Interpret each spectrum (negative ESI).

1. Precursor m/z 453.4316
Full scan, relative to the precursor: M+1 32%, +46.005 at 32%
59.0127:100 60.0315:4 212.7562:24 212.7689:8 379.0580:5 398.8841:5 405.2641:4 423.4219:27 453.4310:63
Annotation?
Best ion formula, uncertain: C29H57O3-. tR 12.6 min. CE 30.
Annotated peaks: 453.4310: C29H57O3- (precursor); 59.0127: C2H3O2-

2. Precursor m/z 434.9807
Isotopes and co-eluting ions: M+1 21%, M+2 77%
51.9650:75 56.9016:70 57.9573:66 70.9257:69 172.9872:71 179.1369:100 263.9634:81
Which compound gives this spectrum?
Reads as inorganic or metal-containing ion. tR 12.6 min. CE 30.

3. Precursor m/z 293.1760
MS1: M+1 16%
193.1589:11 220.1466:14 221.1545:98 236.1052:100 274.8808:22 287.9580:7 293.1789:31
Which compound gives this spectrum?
[M-H]- of C17H26O4; a weak lead is CC(C)(C)C1=CC(O)(CCC(=O)O)C=C(C(C)(C)C)C1=O or something close to it. tR 12.6 min. CE 30.
Annotated peaks: 236.1052: C13H16O4-•; 221.1545: C14H21O2- loss of C3H4O2; 220.1466: C14H20O2-•; 193.1589: C13H21O- loss of C4H4O3
Chance of each structure for C17H26O4 [M-H]-: CC(C)(C)C1=CC(O)(CCC(=O)O)C=C(C(C)(C)C)C1=O: 0.34; 2-(3,5-ditert-butyl-4-hydroxyphenoxy)propanoic acid, CC(Oc1cc(C(C)(C)C)c(O)c(C(C)(C)C)c1)C(=O)O: 0.10; not listed: 0.56

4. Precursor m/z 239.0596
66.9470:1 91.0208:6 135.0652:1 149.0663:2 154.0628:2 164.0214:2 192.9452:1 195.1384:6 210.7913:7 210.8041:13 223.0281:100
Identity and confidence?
Formula candidates: C8H15O6S-, score 0.20; C11H12ClN2O2-, score 0.09. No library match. tR 12.6 min. CE 30.

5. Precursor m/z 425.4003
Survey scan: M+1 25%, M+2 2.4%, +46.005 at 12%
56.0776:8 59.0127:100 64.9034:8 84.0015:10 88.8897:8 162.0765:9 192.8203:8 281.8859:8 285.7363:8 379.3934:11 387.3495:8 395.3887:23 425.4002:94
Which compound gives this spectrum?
Precursor loses CH2O to 395.3887, CH2O2 to 379.3934. No formula scored well. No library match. tR 12.5 min. CE 30.

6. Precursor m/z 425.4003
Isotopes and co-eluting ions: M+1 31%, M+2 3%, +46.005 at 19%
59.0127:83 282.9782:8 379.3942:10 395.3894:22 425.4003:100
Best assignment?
Ion formula C27H53O3-; adduct and structure open. tR 12.7 min. CE 30.

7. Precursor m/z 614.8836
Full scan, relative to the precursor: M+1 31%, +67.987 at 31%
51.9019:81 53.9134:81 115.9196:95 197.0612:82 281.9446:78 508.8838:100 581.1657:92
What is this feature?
Reads as inorganic or metal-containing ion. tR 12.6 min. CE 30.

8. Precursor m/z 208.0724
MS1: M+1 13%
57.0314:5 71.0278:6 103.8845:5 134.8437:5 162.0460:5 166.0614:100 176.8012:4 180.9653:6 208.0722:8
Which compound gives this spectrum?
Precursor loses C2H2O to 166.0614. Formula candidates: C9H10N3O3-, score 0.34. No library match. tR 12.6 min. CE 30.

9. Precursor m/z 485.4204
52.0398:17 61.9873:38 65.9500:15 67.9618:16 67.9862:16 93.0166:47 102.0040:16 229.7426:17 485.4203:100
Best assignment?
Best ion formula, uncertain: C29H57O5-. This ion alone may not settle the call. Some main peaks are unassigned, so the spectrum may be mixed. The spectrum may be mixed. tR 12.6 min. CE 30.

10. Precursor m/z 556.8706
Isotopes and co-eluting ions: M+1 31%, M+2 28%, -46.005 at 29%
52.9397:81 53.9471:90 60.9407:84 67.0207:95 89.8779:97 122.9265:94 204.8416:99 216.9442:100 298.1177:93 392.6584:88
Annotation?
Reads as inorganic or metal-containing ion. tR 12.7 min. CE 30.

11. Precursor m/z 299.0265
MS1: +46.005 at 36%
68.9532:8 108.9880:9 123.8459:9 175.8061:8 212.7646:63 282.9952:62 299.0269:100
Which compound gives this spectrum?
Reads as inorganic or metal-containing ion. tR 12.7 min. CE 30.

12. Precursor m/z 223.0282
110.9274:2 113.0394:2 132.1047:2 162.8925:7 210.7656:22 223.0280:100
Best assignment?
Reads as inorganic or metal-containing ion. tR 12.6 min. CE 30.

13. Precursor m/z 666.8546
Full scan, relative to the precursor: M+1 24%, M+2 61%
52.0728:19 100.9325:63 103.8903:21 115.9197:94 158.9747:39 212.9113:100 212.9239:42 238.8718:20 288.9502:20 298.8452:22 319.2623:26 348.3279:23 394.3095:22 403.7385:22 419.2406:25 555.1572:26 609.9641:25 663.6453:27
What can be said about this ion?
Reads as inorganic or metal-containing ion. tR 12.7 min. CE 30.

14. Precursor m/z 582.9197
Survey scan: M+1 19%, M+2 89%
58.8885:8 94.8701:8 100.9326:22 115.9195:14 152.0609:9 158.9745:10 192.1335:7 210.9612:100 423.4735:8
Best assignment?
Reads as inorganic or metal-containing ion. tR 12.6 min. CE 30.

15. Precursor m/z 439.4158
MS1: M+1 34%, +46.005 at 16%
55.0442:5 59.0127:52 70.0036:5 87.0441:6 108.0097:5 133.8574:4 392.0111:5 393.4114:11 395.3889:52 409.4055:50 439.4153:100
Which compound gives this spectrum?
Ion formula C28H55O3-; adduct and structure open. tR 12.7 min. CE 30.
Annotated peaks: 439.4153: C28H55O3- (precursor); 409.4055: C27H53O2- loss of CH2O; 395.3889: C26H51O2- loss of C2H4O; 87.0441: C4H7O2-

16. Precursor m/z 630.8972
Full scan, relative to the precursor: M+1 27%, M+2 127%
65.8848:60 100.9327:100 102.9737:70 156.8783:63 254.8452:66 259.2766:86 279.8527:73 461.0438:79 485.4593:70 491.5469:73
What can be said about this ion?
Reads as inorganic or metal-containing ion. tR 12.7 min. CE 30.

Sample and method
Mass spectrometer: Thermo Q Exactive HF-X Orbitrap
Preparation in this study: Plasma fractionated by FPLC (Superose 6); lipids extracted with MTBE/methanol/water with SPLASH internal standard; reversed-phase C30 LC-MS, Q Exactive HF-X, polarity switching, 200-1400 m/z.
Method: reversed phase C30, polarity switching
Run type: pooled QC
Sample: sample source: Plasma VLDL Fraction; chromatography: Reversed phase; Thermo Accucore C30 (150 x 2.1 mm, 2.6 µm); sec fraction: QC Pool
Project: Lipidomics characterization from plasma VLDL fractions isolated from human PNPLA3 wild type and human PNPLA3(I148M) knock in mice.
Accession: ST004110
